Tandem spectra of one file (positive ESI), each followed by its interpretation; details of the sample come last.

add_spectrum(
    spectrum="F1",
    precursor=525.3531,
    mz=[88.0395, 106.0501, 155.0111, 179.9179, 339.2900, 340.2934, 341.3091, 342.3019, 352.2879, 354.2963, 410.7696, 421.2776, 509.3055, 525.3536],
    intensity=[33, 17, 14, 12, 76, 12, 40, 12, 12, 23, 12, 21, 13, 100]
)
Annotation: By mass alone: 106.0501 C3H8NO3+, 88.0395 C3H6NO2+. RT = 6.6 min

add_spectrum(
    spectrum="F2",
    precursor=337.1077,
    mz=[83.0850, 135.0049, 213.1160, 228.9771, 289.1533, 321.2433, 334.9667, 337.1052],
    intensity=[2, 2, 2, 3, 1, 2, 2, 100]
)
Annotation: Tentative composition C18H18NaO5+. Another ion of the same compound would help confirm this. RT = 6.8 min

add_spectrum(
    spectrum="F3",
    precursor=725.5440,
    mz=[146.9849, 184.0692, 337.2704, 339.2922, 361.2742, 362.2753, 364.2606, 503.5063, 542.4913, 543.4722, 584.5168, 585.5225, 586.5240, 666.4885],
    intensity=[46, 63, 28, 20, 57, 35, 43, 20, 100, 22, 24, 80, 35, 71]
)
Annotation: Tentative composition C40H79NaO7P+. Another ion of the same compound would help confirm this. (p = 0.79). RT = 6.3 min.
Peak assignments: 543.4722 C34H64NaO3+; 339.2922 C21H39O3+; 337.2704 C19H38NaO3+; 146.9849 C4H4O4P+

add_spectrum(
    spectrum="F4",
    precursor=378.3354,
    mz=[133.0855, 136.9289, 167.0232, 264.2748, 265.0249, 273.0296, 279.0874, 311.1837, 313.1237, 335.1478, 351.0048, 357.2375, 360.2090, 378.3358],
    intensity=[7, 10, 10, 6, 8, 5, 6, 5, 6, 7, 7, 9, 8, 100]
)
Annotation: Tentative composition C22H45NNaO2+. Another ion of the same compound would help confirm this. RT = 7.0 min

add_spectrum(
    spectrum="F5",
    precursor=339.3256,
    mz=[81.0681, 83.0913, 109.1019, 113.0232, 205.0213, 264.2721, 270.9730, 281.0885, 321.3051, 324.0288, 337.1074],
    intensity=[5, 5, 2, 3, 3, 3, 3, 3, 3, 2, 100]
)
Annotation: Composition C22H43O2+; not identified further. This scan alone may not settle the call. Some main peaks are unassigned, so the spectrum may be mixed. RT = 7.4 min

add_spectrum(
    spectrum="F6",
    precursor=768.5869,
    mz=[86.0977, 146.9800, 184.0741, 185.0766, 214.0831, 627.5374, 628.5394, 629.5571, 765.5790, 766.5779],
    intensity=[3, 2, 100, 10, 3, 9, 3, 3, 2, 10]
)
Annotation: Tentative composition C44H83NO7P+. (p = 0.87). RT = 6.8 min.
Peak assignments: 627.5374 C41H71O4+; 184.0741 C5H15NO4P+

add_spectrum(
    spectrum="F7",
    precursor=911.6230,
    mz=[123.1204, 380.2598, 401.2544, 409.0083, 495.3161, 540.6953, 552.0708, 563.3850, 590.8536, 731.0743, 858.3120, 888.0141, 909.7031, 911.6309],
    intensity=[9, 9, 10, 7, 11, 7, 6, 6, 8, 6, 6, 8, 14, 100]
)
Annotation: Tentative composition C45H92NaO16+. Another ion of the same compound would help confirm this. RT = 6.2 min

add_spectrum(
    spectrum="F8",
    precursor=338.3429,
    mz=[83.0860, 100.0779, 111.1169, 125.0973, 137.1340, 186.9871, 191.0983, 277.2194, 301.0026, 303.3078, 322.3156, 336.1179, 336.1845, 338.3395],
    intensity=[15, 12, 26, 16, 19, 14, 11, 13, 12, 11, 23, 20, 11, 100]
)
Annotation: Composition C22H44NO+; not identified further. This scan alone may not settle the call. RT = 7.0 min

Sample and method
Mass spectrometer: impact
Study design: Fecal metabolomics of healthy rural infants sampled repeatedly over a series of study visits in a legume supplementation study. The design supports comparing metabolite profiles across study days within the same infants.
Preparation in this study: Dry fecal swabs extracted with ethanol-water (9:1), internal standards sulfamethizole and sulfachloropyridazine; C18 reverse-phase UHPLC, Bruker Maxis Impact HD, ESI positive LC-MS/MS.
Sample metadata: run type: standard; method: C18 reverse phase, ESI positive, Maxis Impact HD
Title: Malawi Legume Study
Tags: Stool, metabolomics
